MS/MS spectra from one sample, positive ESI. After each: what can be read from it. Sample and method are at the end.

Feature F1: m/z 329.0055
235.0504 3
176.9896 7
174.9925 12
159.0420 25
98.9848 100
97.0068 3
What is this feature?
Tentative composition C9H19Cl3O4P+. What was isolated is the M+2 isotope of that ion. tR 480 s. Collision energy 27.5.

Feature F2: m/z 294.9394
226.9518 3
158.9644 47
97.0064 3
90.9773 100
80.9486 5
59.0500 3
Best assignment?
Reads as inorganic or metal-containing ion. tR 480 s. Collision energy 27.5.

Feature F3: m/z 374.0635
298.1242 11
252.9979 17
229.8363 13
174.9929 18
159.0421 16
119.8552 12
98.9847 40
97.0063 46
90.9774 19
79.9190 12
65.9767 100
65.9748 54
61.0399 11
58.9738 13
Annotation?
Reads as inorganic or metal-containing ion. This scan alone may not settle the call. tR 481 s. Collision energy 27.5.

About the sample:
Species: Homo sapiens
Mass spectrometer: Thermo Q Exactive Orbitrap
Treatment: adipogenic differentiation cocktail
Strain: TERT-hWA
Method: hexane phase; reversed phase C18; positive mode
Time: day 6
Material: Adipocyte spheroids
Extract: hexane phase
Study: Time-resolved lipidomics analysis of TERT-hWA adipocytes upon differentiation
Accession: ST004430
